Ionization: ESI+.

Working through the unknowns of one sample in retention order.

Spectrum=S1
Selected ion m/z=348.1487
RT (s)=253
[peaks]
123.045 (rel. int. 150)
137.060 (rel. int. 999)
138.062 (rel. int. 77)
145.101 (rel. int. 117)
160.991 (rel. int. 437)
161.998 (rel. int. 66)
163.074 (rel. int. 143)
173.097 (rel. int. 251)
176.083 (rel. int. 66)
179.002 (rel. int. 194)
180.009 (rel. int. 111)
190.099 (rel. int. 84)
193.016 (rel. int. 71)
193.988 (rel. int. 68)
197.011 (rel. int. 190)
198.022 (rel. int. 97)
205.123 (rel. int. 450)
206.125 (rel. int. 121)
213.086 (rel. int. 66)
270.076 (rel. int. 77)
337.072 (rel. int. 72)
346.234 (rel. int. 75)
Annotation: Probably not a sample metabolite as such: calcium adduct ion, CaC17H26NO4+. Estimated probability 0.52.

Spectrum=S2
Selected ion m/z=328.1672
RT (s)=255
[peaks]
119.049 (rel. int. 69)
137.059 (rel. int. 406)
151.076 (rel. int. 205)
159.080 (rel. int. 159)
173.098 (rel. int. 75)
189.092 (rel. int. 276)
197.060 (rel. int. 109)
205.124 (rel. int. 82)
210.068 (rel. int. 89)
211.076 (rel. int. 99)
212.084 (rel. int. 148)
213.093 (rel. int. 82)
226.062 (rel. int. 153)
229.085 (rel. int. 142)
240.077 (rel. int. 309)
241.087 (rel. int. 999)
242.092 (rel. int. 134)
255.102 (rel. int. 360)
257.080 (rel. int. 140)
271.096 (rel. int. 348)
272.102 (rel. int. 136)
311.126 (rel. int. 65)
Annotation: Probably not a sample metabolite as such: calcium adduct ion, CaC14H28N2O4+. Estimated probability 0.60.

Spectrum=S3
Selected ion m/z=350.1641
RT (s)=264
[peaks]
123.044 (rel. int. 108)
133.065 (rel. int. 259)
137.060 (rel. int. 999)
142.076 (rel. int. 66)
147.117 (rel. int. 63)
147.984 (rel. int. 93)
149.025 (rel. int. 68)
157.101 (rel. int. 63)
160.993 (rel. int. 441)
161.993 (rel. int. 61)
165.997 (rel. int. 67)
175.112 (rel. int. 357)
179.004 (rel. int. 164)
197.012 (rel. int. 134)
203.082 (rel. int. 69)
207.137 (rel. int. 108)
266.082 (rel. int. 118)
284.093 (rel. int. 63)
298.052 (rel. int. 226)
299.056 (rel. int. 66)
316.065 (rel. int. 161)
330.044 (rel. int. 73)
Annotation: Low-mass fragments fit 157.101 C12H13+, 147.117 C11H15+, 123.044 C7H7O2+. No confident formula. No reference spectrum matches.

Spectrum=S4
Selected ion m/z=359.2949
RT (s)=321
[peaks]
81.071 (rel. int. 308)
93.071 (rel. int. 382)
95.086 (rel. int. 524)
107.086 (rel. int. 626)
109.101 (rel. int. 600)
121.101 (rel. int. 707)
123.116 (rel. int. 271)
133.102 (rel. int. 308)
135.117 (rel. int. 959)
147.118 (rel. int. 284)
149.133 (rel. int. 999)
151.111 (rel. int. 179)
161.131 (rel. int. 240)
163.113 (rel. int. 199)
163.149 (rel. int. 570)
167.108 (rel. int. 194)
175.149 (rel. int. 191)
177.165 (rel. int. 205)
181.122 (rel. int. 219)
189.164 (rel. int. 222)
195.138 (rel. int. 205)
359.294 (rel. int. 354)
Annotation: [M+H-H2O]+ of C24H40O3; best candidate, uncertain: Lithocholic acid, CC(CCC(=O)O)C1CCC2C3CCC4CC(O)CCC4(C)C3CCC12C. Estimated probability 0.60.
Candidates for C24H40O3 [M+H-H2O]+, with the chance of each: Lithocholic acid, CC(CCC(=O)O)C1CCC2C3CCC4CC(O)CCC4(C)C3CCC12C 0.60; CC(CCC(=O)O)C1CCC2C3CCC4CCCC(O)C4(C)C3CCC12C 0.04; 7alpha-Hydroxy-5beta-cholan-24-oic Acid, CC(CCC(=O)O)C1CCC2C3C(O)CC4CCCCC4(C)C3CCC12C 0.03; none of these 0.33

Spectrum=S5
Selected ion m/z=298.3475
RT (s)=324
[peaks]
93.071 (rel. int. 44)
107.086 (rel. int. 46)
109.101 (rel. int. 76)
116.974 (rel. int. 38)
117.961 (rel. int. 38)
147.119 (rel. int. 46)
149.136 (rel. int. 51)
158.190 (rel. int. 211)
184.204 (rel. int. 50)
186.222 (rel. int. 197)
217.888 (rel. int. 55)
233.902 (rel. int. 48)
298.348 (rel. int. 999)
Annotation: Fragment formulas: 186.222 C12H28N+, 158.190 C10H24N+. Ion formula C20H44N+; adduct and structure open.

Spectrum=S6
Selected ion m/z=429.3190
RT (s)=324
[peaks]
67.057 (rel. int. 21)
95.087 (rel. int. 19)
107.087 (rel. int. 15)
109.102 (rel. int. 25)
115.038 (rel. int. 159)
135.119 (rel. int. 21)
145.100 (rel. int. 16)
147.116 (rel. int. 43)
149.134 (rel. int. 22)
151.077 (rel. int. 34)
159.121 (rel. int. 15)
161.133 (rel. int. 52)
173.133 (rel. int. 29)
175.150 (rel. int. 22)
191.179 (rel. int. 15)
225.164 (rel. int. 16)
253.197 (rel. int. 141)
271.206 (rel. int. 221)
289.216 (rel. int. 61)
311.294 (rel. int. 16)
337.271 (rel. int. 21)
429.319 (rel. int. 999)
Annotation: Low-mass fragments fit 173.133 C13H17+, 161.133 C12H17+. No confident formula. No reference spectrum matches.

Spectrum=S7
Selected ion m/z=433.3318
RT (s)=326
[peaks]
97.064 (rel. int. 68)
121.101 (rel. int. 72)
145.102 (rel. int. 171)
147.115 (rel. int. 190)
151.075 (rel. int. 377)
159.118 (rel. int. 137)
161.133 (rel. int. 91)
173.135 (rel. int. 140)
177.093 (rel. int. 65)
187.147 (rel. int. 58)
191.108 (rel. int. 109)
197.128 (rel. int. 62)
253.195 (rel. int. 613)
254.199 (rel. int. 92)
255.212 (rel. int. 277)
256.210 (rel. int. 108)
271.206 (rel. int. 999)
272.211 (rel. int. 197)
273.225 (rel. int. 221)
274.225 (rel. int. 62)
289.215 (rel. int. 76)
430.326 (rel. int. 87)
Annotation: Assigned ions: 271.206 C19H27O+, 255.212 C19H27+, 151.075 C9H11O2+. [M+H]+ of C27H44O4; a weak lead is Gitogenin, CC1CCC2(OC1)OC1CC3C4CCC5CC(O)C(O)CC5(C)C4CCC3(C)C1C2C or something close to it. Estimated probability 0.50.
Candidates for C27H44O4 [M+H]+, with the chance of each: Gitogenin, CC1CCC2(OC1)OC1CC3C4CCC5CC(O)C(O)CC5(C)C4CCC3(C)C1C2C 0.39; Rockogenin, CC1CCC2(OC1)OC1CC3C4CCC5CC(O)CCC5(C)C4CC(O)C3(C)C1C2C 0.07; Chlorogenin, CC1CCC2(OC1)OC1CC3C4CC(O)C5CC(O)CCC5(C)C4CCC3(C)C1C2C 0.05; 5beta-spirostan-1beta,3alpha-diol, CC1CCC2(OC1)OC1CC3C4CCC5CC(O)CC(O)C5(C)C4CCC3(C)C1C2C 0.04; none of these 0.45

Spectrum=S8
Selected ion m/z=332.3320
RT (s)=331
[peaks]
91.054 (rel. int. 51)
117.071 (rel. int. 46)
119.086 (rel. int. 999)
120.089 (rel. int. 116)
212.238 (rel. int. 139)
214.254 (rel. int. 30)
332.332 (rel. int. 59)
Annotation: Fragment formulas: 212.238 C14H30N+, 119.086 C9H11+. Likely dodecyl-[(4-ethylphenyl)methyl]-dimethylazanium, CCCCCCCCCCCC[N+](C)(C)Cc1ccc(CC)cc1 or a close isomer (C23H42N, [M]+). Estimated probability 0.72.
Candidates for C23H42N [M]+, with the chance of each: dodecyl-[(4-ethylphenyl)methyl]-dimethylazanium, CCCCCCCCCCCC[N+](C)(C)Cc1ccc(CC)cc1 0.72; none of these 0.28

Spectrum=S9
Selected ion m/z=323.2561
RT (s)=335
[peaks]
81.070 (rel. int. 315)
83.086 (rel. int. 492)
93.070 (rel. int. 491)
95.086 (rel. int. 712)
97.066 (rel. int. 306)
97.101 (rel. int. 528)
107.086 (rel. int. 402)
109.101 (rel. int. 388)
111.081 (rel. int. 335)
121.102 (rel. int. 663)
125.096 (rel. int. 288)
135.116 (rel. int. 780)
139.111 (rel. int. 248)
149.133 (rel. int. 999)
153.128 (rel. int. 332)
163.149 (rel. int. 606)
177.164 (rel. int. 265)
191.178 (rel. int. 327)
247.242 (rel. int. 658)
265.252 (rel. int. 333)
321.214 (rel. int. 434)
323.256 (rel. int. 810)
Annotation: Best ion formula, uncertain: C18H36NaO3+. Estimated probability 0.75.
Candidates for C18H36O3 [M+Na]+, with the chance of each: 18-hydroxyoctadecanoic acid, O=C(O)CCCCCCCCCCCCCCCCCO 0.24; 10(S)-Hydroxyoctadecanoic acid, CCCCCCCCC(O)CCCCCCCCC(=O)O 0.11; 9-hydroxy-octadecanoate, CCCCCCCCCC(O)CCCCCCCC(=O)O 0.04; 11-Hydroxystearic acid, CCCCCCCC(O)CCCCCCCCCC(=O)O 0.04; none of these 0.57

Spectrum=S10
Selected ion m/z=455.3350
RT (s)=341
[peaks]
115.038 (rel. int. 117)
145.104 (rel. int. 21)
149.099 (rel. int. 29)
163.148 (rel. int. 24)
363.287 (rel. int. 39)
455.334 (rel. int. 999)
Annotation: Assigned ions: 363.287 C21H40NaO3+, 163.148 C12H19+. Best ion formula, uncertain: C24H48NaO6+.

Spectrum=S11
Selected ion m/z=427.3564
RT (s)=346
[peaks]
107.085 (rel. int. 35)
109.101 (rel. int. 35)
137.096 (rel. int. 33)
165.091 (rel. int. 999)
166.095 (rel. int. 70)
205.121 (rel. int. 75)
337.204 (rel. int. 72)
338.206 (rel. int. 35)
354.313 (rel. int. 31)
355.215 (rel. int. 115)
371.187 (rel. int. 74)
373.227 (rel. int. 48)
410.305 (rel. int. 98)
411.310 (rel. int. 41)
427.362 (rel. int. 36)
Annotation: Best ion formula, uncertain: C29H47O2+. A better scan would help confirm this. Estimated probability 0.85.

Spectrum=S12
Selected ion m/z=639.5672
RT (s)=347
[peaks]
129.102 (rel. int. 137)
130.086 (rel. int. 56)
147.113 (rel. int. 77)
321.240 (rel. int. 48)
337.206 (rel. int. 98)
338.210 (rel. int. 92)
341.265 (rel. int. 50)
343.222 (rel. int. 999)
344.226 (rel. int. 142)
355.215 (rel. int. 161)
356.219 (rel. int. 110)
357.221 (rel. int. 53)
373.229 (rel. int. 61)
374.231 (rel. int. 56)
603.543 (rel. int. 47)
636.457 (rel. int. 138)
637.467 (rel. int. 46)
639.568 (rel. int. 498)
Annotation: C38H75N2O5+; most likely C38H74N2O5 as [M+H]+. No structure assigned. A better scan would help confirm this. Estimated probability 0.89.
Candidates for C38H74N2O5 [M+H]+, with the chance of each: NCCCCC(NC(=O)CCCCCCCCCCCCCCCCCCCCCCCCCCCCCCC(=O)O)C(=O)O (in silico) 0.05; CCCCCCCCCCCCCCCC(=O)OC(CCCCCCCCCCCCC)CC(=O)NC(CCCCN)C(=O)O (in silico) 0.05; none of these 0.90

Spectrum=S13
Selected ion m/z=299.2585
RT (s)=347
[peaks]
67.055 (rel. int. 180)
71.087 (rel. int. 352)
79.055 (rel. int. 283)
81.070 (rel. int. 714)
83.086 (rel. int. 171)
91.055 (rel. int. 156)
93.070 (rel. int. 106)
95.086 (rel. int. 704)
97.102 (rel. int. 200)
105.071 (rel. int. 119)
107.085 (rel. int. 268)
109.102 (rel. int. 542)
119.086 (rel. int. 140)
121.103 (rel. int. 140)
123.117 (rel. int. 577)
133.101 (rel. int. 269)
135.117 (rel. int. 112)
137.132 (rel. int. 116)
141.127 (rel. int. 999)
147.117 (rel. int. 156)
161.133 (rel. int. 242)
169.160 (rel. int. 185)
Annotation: Main product ions: 141.127 C9H17O+, 95.086 C7H11+, 81.070 C6H9+. [M+H]+ of C18H34O3; best candidate, uncertain: 10-Oxooctadecanoic acid, CCCCCCCCC(=O)CCCCCCCCC(=O)O. Class: Fatty Acyls. Estimated probability 0.65.
Candidates for C18H34O3 [M+H]+, with the chance of each: 10-Oxooctadecanoic acid, CCCCCCCCC(=O)CCCCCCCCC(=O)O 0.65; none of these 0.35

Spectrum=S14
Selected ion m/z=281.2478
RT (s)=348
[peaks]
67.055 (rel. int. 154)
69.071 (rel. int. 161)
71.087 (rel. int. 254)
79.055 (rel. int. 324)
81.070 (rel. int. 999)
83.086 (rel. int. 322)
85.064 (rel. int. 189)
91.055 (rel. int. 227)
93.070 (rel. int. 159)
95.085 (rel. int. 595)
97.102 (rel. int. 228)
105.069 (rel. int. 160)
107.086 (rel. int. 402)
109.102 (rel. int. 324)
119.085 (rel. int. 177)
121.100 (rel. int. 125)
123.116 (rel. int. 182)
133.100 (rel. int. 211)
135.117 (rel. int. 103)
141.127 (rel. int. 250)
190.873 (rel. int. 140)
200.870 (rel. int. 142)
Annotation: Main product ions: 107.086 C8H11+, 95.085 C7H11+, 81.070 C6H9+. A weak lead: FA 18:1;O, C18H34O3, [M+H-H2O]+. Estimated probability 0.56.

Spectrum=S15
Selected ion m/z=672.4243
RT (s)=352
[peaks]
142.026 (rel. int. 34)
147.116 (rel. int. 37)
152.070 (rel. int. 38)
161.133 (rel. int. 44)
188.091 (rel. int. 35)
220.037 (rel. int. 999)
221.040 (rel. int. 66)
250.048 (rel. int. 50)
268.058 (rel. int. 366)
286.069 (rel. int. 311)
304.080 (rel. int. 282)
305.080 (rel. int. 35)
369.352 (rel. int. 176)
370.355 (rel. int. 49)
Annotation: Peaks explained: 286.069 C8H17NO8P+, 268.058 C8H15NO7P+, 220.037 C7H11NO5P+. Best ion formula, uncertain: C35H63NO9P+. Estimated probability 0.66.

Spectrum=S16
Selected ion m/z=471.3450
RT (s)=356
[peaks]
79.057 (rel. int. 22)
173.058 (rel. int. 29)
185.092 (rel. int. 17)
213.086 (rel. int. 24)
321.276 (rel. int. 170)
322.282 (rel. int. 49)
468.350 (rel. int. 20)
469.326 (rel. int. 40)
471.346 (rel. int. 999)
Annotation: Best ion formula, uncertain: C28H48NaO4+. A better scan would help confirm this. Estimated probability 0.69.

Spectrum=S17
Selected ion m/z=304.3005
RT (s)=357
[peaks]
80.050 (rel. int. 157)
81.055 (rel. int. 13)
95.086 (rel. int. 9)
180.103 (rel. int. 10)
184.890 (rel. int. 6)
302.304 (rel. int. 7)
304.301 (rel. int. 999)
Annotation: Ion formula C21H38N+; adduct and structure open. A better scan would help confirm this. Estimated probability 0.97.

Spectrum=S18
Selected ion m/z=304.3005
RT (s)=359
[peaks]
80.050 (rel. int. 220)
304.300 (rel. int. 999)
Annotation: Cetylpyridinium, CCCCCCCCCCCCCCCC[n+]1ccccc1 or a close isomer (C21H38N, [M]+). Class: Pyridines and derivatives. Estimated probability 0.91.
Candidates for C21H38N [M]+, with the chance of each: Cetylpyridinium, CCCCCCCCCCCCCCCC[n+]1ccccc1 0.91; none of these 0.09

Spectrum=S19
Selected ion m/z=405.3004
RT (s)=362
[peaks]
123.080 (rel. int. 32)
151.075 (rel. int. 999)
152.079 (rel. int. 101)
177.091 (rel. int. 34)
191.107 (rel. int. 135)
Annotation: Likely 11'-Carboxy-gamma-chromanol, Cc1c(O)cc2c(c1C)OC(C)(CCCC(C)CCCC(C)CCC(=O)O)CC2 or a close isomer (C25H40O4, [M+H]+). Class: Prenol lipids. Estimated probability 0.71.
Candidates for C25H40O4 [M+H]+, with the chance of each: 11'-Carboxy-gamma-chromanol, Cc1c(O)cc2c(c1C)OC(C)(CCCC(C)CCCC(C)CCC(=O)O)CC2 0.71; none of these 0.29

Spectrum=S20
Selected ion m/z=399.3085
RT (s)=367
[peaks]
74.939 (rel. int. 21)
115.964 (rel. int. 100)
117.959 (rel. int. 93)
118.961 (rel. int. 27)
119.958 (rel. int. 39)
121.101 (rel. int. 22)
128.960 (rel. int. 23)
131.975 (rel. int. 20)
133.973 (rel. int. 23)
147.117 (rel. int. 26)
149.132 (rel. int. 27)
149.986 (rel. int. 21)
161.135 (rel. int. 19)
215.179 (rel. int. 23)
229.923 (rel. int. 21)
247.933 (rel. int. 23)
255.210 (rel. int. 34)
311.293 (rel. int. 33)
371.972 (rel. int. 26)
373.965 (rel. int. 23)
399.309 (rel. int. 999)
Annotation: Low-mass fragments fit 149.132 C11H17+, 147.117 C11H15+, 121.101 C9H13+. No confident formula. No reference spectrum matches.

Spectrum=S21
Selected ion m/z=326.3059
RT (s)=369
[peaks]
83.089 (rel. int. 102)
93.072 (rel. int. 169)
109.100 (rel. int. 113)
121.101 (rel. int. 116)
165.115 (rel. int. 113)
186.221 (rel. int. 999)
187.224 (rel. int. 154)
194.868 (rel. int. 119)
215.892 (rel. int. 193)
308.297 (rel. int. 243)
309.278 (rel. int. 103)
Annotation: Ion formula C20H40NO2+; adduct and structure open.

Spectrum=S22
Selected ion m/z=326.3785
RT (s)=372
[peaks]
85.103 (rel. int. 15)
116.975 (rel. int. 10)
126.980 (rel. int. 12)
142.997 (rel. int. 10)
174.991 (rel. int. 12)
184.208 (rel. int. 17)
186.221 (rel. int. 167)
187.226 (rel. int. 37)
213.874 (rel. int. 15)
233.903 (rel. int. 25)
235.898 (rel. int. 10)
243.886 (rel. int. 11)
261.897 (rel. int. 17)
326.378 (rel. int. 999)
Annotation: [M]+ of C22H48N; a weak lead is Didecyl-dimethylammonium, CCCCCCCCCC[N+](C)(C)CCCCCCCCCC or something close to it. Class: Organonitrogen compounds. A better scan would help confirm this. Estimated probability 0.58.
Candidates for C22H48N [M]+, with the chance of each: Didecyl-dimethylammonium, CCCCCCCCCC[N+](C)(C)CCCCCCCCCC 0.58; none of these 0.42
